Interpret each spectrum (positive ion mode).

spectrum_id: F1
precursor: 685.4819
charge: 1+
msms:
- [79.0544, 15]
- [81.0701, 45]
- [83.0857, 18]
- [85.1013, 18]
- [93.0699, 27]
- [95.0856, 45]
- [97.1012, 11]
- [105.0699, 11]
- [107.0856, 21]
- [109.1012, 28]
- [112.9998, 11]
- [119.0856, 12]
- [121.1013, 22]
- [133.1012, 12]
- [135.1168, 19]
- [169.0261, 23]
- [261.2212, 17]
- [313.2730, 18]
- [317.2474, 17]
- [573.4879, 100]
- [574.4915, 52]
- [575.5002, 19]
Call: Tentatively CCC=CCC=CCC=CCCCCCCCC(=O)OC(COC(=O)CCCCCCCCCCCCCCC)COP(=O)(O)OC or a related isomer (C38H69O8P, [M+H]+). (p = 0.53). tR 5.4 min.
Structure candidates for C38H69O8P [M+H]+, most likely first: CCC=CCC=CCC=CCCCCCCCC(=O)OC(COC(=O)CCCCCCCCCCCCCCC)COP(=O)(O)OC 0.53 | CCC=CCC=CCC=CCCCCCCCC(=O)OCC(COP(=O)(O)OC)OC(=O)CCCCCCCCCCCCCCC (in silico) 0.03 | other 0.44

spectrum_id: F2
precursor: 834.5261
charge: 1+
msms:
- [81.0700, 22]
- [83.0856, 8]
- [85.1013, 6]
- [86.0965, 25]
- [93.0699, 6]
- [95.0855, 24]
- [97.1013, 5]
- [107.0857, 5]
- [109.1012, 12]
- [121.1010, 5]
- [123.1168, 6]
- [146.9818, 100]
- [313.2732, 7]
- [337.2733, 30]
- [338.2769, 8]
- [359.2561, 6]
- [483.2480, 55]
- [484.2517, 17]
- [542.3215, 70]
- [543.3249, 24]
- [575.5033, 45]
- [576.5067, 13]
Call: Low-mass fragments fit 109.1012 C8H13+, 95.0855 C7H11+, 86.0965 C5H12N+, 83.0856 C6H11+, 81.0700 C6H9+. tR 5.0 min.

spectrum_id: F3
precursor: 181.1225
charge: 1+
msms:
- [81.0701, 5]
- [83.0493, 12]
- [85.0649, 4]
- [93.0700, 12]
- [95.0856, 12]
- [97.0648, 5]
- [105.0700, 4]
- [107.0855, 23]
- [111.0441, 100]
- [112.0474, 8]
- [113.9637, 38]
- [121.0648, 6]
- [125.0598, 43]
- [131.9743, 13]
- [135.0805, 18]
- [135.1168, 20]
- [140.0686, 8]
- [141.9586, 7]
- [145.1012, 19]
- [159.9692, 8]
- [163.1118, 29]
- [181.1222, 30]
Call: Losses from the precursor: H2O to 163.1118, 2 H2O to 145.1012, CH2O2 to 135.1168, C4H8 to 125.0598. Likely formula C11H16O2 ([M+H]+, ion C11H17O2+). (p = 0.75). tR 4.9 min.

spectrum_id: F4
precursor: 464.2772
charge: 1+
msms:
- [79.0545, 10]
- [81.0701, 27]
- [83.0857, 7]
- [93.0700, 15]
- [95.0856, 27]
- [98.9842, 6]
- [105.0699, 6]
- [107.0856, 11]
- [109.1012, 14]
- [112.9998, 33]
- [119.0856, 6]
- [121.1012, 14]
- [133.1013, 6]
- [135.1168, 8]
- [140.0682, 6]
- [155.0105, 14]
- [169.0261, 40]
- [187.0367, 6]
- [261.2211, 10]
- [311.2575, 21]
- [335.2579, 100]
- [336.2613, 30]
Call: Likely formula C22H39O7P ([M+NH4]+, ion C22H43NO7P+). Another ion of the same compound would help confirm this. (p = 0.78). tR 5.1 min.

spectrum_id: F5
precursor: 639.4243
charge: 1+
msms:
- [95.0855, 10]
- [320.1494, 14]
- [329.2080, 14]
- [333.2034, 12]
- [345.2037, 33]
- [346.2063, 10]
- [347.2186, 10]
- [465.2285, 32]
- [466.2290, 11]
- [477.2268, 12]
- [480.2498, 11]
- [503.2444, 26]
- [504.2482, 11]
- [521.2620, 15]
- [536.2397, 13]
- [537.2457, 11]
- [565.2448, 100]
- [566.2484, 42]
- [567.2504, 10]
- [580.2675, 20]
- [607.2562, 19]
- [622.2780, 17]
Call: Low-mass fragments fit 95.0855 C7H11+. tR 5.8 min.

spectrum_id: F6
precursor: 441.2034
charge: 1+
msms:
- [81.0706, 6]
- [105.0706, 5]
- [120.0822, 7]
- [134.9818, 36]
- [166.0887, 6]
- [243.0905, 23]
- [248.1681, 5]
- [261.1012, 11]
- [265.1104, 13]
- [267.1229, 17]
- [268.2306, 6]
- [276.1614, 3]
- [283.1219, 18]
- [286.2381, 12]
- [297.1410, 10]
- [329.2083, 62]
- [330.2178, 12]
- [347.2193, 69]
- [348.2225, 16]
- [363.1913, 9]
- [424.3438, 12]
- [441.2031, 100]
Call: Low-mass fragments fit 105.0706 C8H9+, 81.0706 C6H9+. tR 4.9 min.

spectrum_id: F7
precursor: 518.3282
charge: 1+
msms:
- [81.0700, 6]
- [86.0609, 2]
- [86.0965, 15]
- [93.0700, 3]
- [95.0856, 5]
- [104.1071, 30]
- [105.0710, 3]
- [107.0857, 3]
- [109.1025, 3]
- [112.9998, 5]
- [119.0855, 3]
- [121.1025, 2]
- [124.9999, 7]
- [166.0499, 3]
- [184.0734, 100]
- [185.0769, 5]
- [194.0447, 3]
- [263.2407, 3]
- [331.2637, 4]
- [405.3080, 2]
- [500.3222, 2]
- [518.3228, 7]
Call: Ion formula probably C26H49NO7P+. A better scan would help confirm this. (p = 0.58). tR 4.9 min.

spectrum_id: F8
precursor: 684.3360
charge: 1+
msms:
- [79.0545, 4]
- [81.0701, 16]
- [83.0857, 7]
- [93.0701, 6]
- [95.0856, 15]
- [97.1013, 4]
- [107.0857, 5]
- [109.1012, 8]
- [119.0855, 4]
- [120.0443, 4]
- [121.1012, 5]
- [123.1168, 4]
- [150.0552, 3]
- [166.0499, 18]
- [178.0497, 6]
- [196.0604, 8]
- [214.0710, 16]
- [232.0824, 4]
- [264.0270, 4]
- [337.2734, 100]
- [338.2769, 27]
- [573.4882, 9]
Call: Low-mass fragments fit 109.1012 C8H13+, 95.0856 C7H11+, 93.0701 C7H9+, 83.0857 C6H11+, 81.0701 C6H9+. tR 4.8 min.

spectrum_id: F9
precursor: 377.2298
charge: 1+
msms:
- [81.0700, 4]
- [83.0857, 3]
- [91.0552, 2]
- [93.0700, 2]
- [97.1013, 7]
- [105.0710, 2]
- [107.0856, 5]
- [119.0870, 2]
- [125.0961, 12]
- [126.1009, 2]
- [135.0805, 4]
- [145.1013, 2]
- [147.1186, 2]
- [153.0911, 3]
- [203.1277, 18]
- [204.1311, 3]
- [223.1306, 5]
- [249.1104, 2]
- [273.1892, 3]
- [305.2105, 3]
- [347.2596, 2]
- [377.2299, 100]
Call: Likely formula C20H34O5 ([M+Na]+, ion C20H34NaO5+). (p = 0.86). tR 5.2 min.
Structure candidates for C20H34O5 [M+Na]+, most likely first: Prostaglandin H1, CCCCCC(O)C=CC1C2CC(OO2)C1CCCCCCC(=O)O 0.11 | other 0.89

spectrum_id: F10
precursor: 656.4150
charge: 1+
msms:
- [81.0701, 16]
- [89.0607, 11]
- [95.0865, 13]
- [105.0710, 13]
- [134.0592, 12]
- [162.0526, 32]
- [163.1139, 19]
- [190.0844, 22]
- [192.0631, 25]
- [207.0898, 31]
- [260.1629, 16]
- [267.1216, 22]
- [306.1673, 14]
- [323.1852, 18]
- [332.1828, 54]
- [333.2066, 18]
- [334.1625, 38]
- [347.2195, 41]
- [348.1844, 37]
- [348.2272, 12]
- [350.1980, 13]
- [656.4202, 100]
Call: Low-mass fragments fit 105.0710 C8H9+, 95.0865 C7H11+, 89.0607 C4H9O2+, 81.0701 C6H9+. tR 5.6 min.

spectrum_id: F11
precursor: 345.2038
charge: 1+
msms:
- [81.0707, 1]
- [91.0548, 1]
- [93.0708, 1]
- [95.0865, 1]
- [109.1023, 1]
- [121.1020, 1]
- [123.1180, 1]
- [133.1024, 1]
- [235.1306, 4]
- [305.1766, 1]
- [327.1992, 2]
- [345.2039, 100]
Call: Likely formula C19H30O4 ([M+Na]+, ion C19H30NaO4+). (p = 0.84). tR 4.9 min.

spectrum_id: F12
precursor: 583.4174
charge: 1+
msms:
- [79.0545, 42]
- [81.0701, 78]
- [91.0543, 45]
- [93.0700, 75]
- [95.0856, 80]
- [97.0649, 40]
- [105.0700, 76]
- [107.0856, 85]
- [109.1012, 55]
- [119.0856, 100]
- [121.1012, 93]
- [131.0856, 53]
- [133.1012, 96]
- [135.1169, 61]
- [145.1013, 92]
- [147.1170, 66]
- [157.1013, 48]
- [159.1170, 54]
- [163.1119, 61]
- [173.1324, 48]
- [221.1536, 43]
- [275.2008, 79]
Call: Likely formula C40H54O3 ([M+H]+, ion C40H55O3+). (p = 0.77). tR 5.6 min.

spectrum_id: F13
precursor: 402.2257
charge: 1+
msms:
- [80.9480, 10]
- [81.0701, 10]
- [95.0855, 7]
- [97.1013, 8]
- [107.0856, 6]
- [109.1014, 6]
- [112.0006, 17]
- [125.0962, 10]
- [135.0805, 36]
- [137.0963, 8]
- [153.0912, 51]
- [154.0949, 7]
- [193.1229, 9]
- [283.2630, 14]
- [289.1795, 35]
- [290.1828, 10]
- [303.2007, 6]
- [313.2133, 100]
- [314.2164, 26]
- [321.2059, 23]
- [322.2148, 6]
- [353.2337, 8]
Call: Low-mass fragments fit 109.1014 C8H13+, 107.0856 C8H11+, 97.1013 C7H13+, 95.0855 C7H11+, 81.0701 C6H9+. tR 5.3 min.

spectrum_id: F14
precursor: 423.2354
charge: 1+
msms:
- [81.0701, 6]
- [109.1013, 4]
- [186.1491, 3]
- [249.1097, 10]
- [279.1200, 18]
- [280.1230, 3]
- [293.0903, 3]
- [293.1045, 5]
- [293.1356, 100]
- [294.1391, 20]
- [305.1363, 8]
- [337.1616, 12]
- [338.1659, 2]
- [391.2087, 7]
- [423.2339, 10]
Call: Likely formula C21H36O7 ([M+Na]+, ion C21H36NaO7+). A better scan would help confirm this. (p = 0.71). tR 5.3 min.

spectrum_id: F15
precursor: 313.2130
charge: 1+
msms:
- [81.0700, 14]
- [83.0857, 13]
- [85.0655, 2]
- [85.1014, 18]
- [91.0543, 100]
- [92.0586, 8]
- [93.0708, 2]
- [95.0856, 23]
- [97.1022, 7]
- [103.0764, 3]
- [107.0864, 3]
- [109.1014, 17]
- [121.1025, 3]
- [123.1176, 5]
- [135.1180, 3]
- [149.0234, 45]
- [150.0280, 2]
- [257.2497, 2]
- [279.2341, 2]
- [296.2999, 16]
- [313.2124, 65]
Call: Ion formula probably C16H29N2O4+. A better scan would help confirm this. (p = 0.76). tR 5.3 min.

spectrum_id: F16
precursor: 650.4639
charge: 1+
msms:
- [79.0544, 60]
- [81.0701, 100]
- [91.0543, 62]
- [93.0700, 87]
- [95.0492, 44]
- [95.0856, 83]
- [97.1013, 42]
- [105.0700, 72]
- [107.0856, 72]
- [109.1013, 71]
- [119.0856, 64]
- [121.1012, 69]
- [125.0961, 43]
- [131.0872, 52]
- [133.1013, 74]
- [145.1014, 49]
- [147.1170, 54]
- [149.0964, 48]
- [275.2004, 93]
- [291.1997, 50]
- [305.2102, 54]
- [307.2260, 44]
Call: Ion formula probably C37H64NO8+. (p = 0.81). tR 5.7 min.

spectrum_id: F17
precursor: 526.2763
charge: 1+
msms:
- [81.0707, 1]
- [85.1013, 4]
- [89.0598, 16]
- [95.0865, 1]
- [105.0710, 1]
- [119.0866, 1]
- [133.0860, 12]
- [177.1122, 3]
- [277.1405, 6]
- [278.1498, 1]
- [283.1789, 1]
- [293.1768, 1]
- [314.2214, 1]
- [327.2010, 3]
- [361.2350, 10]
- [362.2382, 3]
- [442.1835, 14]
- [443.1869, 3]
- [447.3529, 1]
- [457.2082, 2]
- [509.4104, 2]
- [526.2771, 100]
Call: Ion formula probably C28H41NNaO7+. Another ion of the same compound would help confirm this. (p = 0.68). tR 5.5 min.

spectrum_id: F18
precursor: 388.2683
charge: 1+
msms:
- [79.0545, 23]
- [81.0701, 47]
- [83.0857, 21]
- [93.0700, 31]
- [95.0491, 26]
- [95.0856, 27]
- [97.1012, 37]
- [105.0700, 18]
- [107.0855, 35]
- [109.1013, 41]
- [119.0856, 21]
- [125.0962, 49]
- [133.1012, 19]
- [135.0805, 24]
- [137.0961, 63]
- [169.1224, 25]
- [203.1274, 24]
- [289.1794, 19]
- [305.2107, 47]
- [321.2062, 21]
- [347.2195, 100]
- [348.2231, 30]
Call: Likely formula C20H34O6 ([M+NH4]+, ion C20H38NO6+). (p = 0.98). tR 5.1 min.

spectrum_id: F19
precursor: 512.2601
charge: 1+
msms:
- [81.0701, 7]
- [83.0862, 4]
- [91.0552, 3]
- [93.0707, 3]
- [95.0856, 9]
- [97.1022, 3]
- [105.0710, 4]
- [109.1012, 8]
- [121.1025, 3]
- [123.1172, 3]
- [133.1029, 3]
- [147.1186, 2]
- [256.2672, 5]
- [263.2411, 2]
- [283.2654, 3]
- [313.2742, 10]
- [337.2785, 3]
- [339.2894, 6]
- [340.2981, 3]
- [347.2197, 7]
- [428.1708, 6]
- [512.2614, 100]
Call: Low-mass fragments fit 109.1012 C8H13+, 105.0710 C8H9+, 95.0856 C7H11+, 83.0862 C6H11+, 81.0701 C6H9+. tR 5.2 min.

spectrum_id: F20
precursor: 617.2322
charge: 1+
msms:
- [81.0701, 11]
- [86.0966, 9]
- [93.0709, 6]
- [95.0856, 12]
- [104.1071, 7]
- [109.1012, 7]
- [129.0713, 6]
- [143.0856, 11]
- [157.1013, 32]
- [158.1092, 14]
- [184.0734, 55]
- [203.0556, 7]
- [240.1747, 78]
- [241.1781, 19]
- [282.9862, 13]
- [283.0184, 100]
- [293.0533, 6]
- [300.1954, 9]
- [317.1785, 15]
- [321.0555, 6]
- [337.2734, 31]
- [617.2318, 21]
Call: Low-mass fragments fit 157.1013 C12H13+, 143.0856 C11H11+, 95.0856 C7H11+, 86.0966 C5H12N+, 81.0701 C6H9+. tR 4.8 min.

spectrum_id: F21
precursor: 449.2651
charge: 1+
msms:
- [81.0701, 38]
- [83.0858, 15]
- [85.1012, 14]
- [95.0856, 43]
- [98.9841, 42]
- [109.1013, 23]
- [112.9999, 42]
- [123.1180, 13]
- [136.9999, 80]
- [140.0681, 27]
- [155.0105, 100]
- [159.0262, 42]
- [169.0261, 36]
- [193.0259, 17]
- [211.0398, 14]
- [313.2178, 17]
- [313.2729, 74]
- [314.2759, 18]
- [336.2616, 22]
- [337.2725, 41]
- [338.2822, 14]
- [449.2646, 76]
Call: Tentatively CCCCCC=CCC=CCCCCCCCC(=O)OCC(O)COP(=O)(O)OC or a related isomer (C22H41O7P, [M+H]+). A better scan would help confirm this. (p = 0.51). tR 5.1 min.
Structure candidates for C22H41O7P [M+H]+, most likely first: CCCCCC=CCC=CCCCCCCCC(=O)OCC(O)COP(=O)(O)OC 0.36 | CCCCCC=CCC=CCCCCCCCC(=O)OC(CO)COP(=O)(O)OC (in silico) 0.04 | other 0.60

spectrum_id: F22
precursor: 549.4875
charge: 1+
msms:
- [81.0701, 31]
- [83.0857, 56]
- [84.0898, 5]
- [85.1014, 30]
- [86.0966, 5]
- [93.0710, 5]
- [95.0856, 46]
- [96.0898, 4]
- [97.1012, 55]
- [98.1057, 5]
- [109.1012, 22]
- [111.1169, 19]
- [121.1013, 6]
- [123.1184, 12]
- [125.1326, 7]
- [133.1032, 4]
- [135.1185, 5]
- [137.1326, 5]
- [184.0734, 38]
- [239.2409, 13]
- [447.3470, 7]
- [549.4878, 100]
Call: Low-mass fragments fit 97.1012 C7H13+, 95.0856 C7H11+, 85.1014 C6H13+, 83.0857 C6H11+, 81.0701 C6H9+. Formula candidates: C35H65O4+ 0.61. tR 5.4 min.

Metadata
Organism or sample type: Zea mays
Mass spectrometer: Q-Exactive
Preparation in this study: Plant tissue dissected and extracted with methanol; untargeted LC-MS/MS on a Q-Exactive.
Material: corn plant tissue
Treatment: untreated control
Extract: methanol
Data set: Corn-Bacillus Interaction V
